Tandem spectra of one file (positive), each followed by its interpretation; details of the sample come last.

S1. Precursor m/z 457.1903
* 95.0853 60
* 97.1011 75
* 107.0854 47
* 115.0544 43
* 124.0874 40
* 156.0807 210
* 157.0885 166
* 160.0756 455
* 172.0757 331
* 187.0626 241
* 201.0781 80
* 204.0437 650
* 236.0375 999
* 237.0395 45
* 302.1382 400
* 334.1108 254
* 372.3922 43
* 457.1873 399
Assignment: Fragments with one fitting formula: 156.0807 C11H10N+, 97.1011 C7H13+, 95.0853 C7H11+. Candidate ion formulas, none certain: C23H29N4O4S+ 0.47. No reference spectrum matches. Observed at 312 s.

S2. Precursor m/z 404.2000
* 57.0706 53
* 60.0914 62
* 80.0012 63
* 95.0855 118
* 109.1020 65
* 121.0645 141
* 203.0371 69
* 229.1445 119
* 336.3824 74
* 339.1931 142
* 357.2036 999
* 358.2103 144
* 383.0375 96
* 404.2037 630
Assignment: Fragments with one fitting formula: 121.0645 C8H9O+, 95.0855 C7H11+. Candidate ion formulas, none certain: C21H30N3O3S+ 0.09. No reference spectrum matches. Observed at 295 s.

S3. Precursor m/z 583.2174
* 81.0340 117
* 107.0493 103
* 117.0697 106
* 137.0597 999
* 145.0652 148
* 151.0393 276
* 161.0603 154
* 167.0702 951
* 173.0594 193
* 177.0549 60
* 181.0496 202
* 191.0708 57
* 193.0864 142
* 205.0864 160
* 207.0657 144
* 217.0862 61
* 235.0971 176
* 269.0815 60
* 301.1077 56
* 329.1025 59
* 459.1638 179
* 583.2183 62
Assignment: Ion C31H35O11+, likely [M+H]+ of C31H34O11; structure open. Observed at 257 s.
Peak assignments: m/z 583.2183 precursor; m/z 459.1638 C24H27O9+ (C7H8O2 lost); m/z 329.1025 C18H17O6+; m/z 301.1077 C17H17O5+; m/z 269.0815 C16H13O4+; m/z 235.0971 C13H15O4+; m/z 217.0862 C13H13O3+; m/z 207.0657 C11H11O4+; m/z 205.0864 C12H13O3+; m/z 193.0864 C11H13O3+; m/z 191.0708 C11H11O3+; m/z 181.0496 C9H9O4+; m/z 177.0549 C10H9O3+; m/z 173.0594 C11H9O2+; m/z 167.0702 C9H11O3+; m/z 161.0603 C10H9O2+; m/z 151.0393 C8H7O3+; m/z 145.0652 C10H9O+; m/z 137.0597 C8H9O2+; m/z 117.0697 C9H9+; m/z 107.0493 C7H7O+; m/z 81.0340 C5H5O+

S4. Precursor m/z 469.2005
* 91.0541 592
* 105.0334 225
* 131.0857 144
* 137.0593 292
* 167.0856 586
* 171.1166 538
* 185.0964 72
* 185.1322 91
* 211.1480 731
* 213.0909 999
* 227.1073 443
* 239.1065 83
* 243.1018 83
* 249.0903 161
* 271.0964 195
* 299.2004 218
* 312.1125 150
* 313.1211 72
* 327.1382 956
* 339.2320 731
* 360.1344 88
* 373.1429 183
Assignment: Fragments with one fitting formula: 171.1166 C13H15+, 131.0857 C10H11+, 91.0541 C7H7+. Commonly read as 91.0541 (benzyl or tropylium), though other structures fit. No confident formula. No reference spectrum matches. Observed at 315 s.

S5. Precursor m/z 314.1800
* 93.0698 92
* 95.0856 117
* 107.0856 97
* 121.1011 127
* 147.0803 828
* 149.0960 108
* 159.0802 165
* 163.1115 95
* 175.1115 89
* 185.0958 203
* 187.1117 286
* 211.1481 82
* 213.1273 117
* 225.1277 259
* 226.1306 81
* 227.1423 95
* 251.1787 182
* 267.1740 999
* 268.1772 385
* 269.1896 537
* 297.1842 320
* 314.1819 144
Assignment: Fragments with one fitting formula: 163.1115 C11H15O+, 149.0960 C10H13O+, 121.1011 C9H13+, 107.0856 C8H11+, 95.0856 C7H11+, 93.0698 C7H9+. No confident formula. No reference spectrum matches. Observed at 295 s.

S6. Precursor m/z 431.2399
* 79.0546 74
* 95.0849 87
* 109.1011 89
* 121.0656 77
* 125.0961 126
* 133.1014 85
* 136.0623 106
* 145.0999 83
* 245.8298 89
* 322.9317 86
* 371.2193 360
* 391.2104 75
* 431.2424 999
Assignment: Ion formula probably C23H36NaO6+. Observed at 298 s.
Peak assignments: m/z 431.2424 precursor; m/z 371.2193 C21H32NaO4+ (C2H4O2 lost); m/z 133.1014 C10H13+; m/z 125.0961 C8H13O+; m/z 121.0656 C8H9O+; m/z 109.1011 C8H13+; m/z 95.0849 C7H11+; m/z 79.0546 C6H7+

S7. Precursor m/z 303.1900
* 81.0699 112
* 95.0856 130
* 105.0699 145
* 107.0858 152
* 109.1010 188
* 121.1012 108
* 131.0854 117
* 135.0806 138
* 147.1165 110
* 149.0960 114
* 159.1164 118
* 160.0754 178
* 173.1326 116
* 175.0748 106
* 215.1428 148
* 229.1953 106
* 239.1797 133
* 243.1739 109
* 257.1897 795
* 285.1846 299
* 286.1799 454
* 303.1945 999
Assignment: Fragments with one fitting formula: 173.1326 C13H17+, 159.1164 C12H15+, 147.1165 C11H15+, 131.0854 C10H11+, 121.1012 C9H13+, 109.1010 C8H13+, 107.0858 C8H11+, 105.0699 C8H9+, 95.0856 C7H11+, 81.0699 C6H9+. No confident formula. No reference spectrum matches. Observed at 279 s.

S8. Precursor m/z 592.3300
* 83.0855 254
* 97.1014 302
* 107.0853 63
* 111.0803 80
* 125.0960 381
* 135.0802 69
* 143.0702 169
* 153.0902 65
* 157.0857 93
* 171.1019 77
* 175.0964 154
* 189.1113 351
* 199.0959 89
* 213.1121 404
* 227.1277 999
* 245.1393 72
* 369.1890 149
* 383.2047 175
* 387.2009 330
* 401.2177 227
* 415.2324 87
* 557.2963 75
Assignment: Ion formula probably C28H50NO12+. Observed at 313 s.
Peak assignments: m/z 557.2963 C28H45O11+ (H2O + NH3 lost); m/z 415.2324 C21H35O8+ (C7H15NO4 lost); m/z 401.2177 C20H33O8+ (C8H17NO4 lost); m/z 387.2009 C19H31O8+; m/z 245.1393 C12H21O5+; m/z 227.1277 C12H19O4+; m/z 213.1121 C11H17O4+; m/z 199.0959 C10H15O4+; m/z 189.1113 C9H17O4+; m/z 175.0964 C8H15O4+; m/z 171.1019 C9H15O3+; m/z 157.0857 C8H13O3+; m/z 153.0902 C9H13O2+; m/z 143.0702 C7H11O3+; m/z 135.0802 C9H11O+; m/z 125.0960 C8H13O+; m/z 111.0803 C7H11O+; m/z 107.0853 C8H11+; m/z 97.1014 C7H13+; m/z 83.0855 C6H11+

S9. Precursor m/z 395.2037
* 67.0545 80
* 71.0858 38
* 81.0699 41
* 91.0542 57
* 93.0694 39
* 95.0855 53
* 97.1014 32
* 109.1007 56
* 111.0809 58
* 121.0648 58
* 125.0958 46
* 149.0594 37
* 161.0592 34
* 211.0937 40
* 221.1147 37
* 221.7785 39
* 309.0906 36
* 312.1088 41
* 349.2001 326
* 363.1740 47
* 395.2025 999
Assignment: Ion formula probably C19H32NaO7+. Observed at 281 s.
Peak assignments: m/z 395.2025 precursor; m/z 221.1147 C11H18NaO3+ (C8H14O4 lost); m/z 211.0937 C9H16NaO4+ (C10H16O3 lost); m/z 161.0592 C10H9O2+; m/z 149.0594 C9H9O2+; m/z 125.0958 C8H13O+; m/z 121.0648 C8H9O+; m/z 111.0809 C7H11O+; m/z 109.1007 C8H13+; m/z 97.1014 C7H13+; m/z 95.0855 C7H11+; m/z 93.0694 C7H9+; m/z 91.0542 C7H7+; m/z 81.0699 C6H9+; m/z 71.0858 C5H11+; m/z 67.0545 C5H7+

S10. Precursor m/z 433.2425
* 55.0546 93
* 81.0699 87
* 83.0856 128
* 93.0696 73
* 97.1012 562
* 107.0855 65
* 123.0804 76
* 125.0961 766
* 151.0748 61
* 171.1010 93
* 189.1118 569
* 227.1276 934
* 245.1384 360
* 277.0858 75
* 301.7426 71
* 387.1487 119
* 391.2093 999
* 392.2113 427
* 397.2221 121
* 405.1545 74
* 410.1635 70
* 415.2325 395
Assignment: Probably not a sample metabolite as such: magnesium adduct ion, MgC18H39N3O5S+. Observed at 278 s.

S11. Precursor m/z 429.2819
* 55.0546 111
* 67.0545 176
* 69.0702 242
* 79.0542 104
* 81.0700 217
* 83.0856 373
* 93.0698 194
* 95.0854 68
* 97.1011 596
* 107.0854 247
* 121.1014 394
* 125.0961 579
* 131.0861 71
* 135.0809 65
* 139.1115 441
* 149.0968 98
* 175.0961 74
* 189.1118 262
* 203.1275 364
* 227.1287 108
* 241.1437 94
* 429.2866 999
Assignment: Fragments with one fitting formula: 139.1115 C9H15O+, 135.0809 C9H11O+, 131.0861 C10H11+, 125.0961 C8H13O+, 121.1014 C9H13+, 107.0854 C8H11+, 97.1011 C7H13+, 95.0854 C7H11+, 93.0698 C7H9+, 83.0856 C6H11+, 81.0700 C6H9+, 79.0542 C6H7+, 69.0702 C5H9+, 67.0545 C5H7+, 55.0546 C4H7+. No confident formula. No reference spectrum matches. Observed at 292 s.

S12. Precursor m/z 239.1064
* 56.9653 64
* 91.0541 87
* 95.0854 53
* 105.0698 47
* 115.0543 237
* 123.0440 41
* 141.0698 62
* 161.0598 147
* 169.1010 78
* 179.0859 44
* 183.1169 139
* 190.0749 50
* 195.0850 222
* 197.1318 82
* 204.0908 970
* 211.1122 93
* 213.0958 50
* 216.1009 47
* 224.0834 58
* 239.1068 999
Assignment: Ion formula probably C16H15O2+. The call may need more than this one scan. Observed at 264 s.

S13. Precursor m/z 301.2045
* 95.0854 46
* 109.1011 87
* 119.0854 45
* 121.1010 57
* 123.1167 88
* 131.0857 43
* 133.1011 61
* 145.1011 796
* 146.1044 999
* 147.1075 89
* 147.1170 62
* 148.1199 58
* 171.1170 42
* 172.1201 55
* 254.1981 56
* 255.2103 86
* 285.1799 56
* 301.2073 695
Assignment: Fragments with one fitting formula: 123.1167 C9H15+, 121.1010 C9H13+, 109.1011 C8H13+. No confident formula. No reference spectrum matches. Observed at 315 s.

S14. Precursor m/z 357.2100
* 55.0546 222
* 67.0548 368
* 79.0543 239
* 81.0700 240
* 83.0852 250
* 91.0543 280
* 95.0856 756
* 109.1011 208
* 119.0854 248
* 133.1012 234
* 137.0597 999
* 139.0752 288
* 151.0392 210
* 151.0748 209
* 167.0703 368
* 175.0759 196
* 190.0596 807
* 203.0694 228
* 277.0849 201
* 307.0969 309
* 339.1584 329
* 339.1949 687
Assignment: Fragments with one fitting formula: 133.1012 C10H13+, 119.0854 C9H11+, 109.1011 C8H13+, 95.0856 C7H11+, 91.0543 C7H7+, 83.0852 C6H11+, 81.0700 C6H9+, 79.0543 C6H7+, 55.0546 C4H7+. Commonly read as 91.0543 (benzyl or tropylium), though other structures fit. No confident formula. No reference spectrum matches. Observed at 278 s.

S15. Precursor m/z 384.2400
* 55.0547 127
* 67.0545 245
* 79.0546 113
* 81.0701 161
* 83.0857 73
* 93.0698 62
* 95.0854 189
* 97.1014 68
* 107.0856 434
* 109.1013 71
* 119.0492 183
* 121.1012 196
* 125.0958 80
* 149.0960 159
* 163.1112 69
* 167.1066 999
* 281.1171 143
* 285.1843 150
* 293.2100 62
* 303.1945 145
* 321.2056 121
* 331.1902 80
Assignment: Fragments with one fitting formula: 149.0960 C10H13O+, 125.0958 C8H13O+, 121.1012 C9H13+, 109.1013 C8H13+, 107.0856 C8H11+, 97.1014 C7H13+, 95.0854 C7H11+, 93.0698 C7H9+, 83.0857 C6H11+, 81.0701 C6H9+, 79.0546 C6H7+, 67.0545 C5H7+, 55.0547 C4H7+. No confident formula. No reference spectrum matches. Observed at 294 s.

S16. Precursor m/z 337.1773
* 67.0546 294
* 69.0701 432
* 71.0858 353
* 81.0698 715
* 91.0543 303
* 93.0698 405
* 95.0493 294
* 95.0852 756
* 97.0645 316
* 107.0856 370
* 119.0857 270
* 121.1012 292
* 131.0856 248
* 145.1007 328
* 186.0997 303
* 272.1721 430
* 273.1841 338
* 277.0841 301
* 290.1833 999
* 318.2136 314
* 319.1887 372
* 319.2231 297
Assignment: Fragments with one fitting formula: 145.1007 C11H13+, 131.0856 C10H11+, 121.1012 C9H13+, 119.0857 C9H11+, 107.0856 C8H11+, 97.0645 C6H9O+, 95.0852 C7H11+, 95.0493 C6H7O+, 93.0698 C7H9+, 91.0543 C7H7+, 81.0698 C6H9+, 71.0858 C5H11+, 69.0701 C5H9+, 67.0546 C5H7+. Commonly read as 91.0543 (benzyl or tropylium), though other structures fit. No confident formula. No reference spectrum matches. Observed at 275 s.

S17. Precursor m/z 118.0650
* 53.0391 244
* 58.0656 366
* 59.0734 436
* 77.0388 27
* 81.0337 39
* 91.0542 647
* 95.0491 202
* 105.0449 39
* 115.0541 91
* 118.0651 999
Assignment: Ion formula C8H8N+; adduct and structure open. Observed at 266 s.

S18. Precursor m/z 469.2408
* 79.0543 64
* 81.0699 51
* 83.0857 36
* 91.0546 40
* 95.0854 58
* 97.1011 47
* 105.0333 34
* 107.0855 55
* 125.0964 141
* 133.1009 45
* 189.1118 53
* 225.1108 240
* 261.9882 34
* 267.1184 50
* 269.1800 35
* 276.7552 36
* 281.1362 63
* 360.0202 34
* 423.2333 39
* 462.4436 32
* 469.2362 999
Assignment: Fragments with one fitting formula: 133.1009 C10H13+, 125.0964 C8H13O+, 107.0855 C8H11+, 97.1011 C7H13+, 95.0854 C7H11+, 91.0546 C7H7+, 83.0857 C6H11+, 81.0699 C6H9+, 79.0543 C6H7+. Commonly read as 91.0546 (benzyl or tropylium), though other structures fit. No confident formula. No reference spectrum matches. Observed at 268 s.

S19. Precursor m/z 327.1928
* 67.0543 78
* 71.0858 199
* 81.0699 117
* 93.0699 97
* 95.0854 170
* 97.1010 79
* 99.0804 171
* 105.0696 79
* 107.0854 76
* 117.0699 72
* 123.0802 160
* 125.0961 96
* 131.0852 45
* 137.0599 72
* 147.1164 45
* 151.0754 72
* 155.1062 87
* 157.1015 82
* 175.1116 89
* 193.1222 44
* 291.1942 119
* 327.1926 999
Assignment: Ion C19H28NaO3+, likely [M+Na]+ of C19H28O3; structure open. This ion alone may not settle the call. Observed at 280 s.
Peak assignments: m/z 327.1926 precursor; m/z 193.1222 C12H17O2+ (C7H11NaO lost); m/z 175.1116 C12H15O+ (C7H13NaO2 lost); m/z 157.1015 C12H13+ (C7H15NaO3 lost); m/z 155.1062 C9H15O2+ (C10H13NaO lost); m/z 151.0754 C9H11O2+ (C10H17NaO lost); m/z 147.1164 C11H15+ (C8H13NaO3 lost); m/z 137.0599 C8H9O2+ (C11H19NaO lost); m/z 131.0852 C10H11+ (C9H17NaO3 lost); m/z 125.0961 C8H13O+; m/z 123.0802 C8H11O+; m/z 117.0699 C9H9+; m/z 107.0854 C8H11+; m/z 105.0696 C8H9+; m/z 99.0804 C6H11O+; m/z 97.1010 C7H13+; m/z 95.0854 C7H11+; m/z 93.0699 C7H9+; m/z 81.0699 C6H9+; m/z 71.0858 C5H11+; m/z 67.0543 C5H7+

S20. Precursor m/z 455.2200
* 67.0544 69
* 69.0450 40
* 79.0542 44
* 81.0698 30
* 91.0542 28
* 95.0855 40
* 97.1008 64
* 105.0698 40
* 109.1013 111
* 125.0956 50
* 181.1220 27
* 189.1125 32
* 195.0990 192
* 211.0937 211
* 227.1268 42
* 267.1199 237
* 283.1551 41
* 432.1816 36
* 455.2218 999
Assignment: Fragments with one fitting formula: 125.0956 C8H13O+, 109.1013 C8H13+, 105.0698 C8H9+, 97.1008 C7H13+, 95.0855 C7H11+, 91.0542 C7H7+, 81.0698 C6H9+, 79.0542 C6H7+, 69.0450 C3H5N2+, 67.0544 C5H7+. No confident formula. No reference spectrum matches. Observed at 303 s.

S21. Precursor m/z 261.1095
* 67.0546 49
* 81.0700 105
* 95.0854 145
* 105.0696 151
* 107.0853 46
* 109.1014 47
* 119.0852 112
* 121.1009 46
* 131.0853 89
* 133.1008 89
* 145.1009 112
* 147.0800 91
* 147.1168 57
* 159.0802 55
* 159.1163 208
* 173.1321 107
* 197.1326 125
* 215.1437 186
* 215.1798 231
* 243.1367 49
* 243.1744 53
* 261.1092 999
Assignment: Ion formula probably C13H18NaO4+. A better scan would help confirm this. Observed at 271 s.
Peak assignments: m/z 261.1092 precursor; m/z 159.1163 C12H15+ (CH3NaO4 lost); m/z 159.0802 C11H11O+ (C2H7NaO3 lost); m/z 147.1168 C11H15+ (C2H3NaO4 lost); m/z 147.0800 C10H11O+ (C3H7NaO3 lost); m/z 145.1009 C11H13+ (C2H5NaO4 lost); m/z 133.1008 C10H13+ (C3H5NaO4 lost); m/z 131.0853 C10H11+ (C3H7NaO4 lost); m/z 121.1009 C9H13+ (C4H5NaO4 lost); m/z 119.0852 C9H11+ (C4H7NaO4 lost); m/z 109.1014 C8H13+ (C5H5NaO4 lost); m/z 107.0853 C8H11+ (C5H7NaO4 lost); m/z 105.0696 C8H9+ (C5H9NaO4 lost); m/z 95.0854 C7H11+ (C6H7NaO4 lost); m/z 81.0700 C6H9+ (C7H9NaO4 lost); m/z 67.0546 C5H7+ (C8H11NaO4 lost)

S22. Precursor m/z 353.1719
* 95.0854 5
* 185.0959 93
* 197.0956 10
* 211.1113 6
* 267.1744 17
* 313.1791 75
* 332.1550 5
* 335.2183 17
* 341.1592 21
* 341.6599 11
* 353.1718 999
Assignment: Ion formula probably C20H26NaO4+. Observed at 277 s.
Peak assignments: m/z 353.1718 precursor; m/z 313.1791 C20H25O3+ (HNaO lost); m/z 267.1744 C19H23O+ (CH3NaO3 lost); m/z 211.1113 C15H15O+ (C5H11NaO3 lost); m/z 197.0956 C14H13O+ (C6H13NaO3 lost); m/z 185.0959 C13H13O+ (C7H13NaO3 lost); m/z 95.0854 C7H11+

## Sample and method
Source given for the study: C57BL/6N
Mass spectrometer: Q Exactive
Study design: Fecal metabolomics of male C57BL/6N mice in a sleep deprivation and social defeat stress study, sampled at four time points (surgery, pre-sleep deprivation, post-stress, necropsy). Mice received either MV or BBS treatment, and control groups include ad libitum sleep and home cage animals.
Latitude and longitude as deposited: 42.06 N, 87.67 W
Method: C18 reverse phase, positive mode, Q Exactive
Time: surgery
Extract: methanol-water (1:1)
Material: rodent bedding
Data set: ONR Primary - Stool
Tags: sleep, GNPS, ONR, Stool, Metabolomics
MassIVE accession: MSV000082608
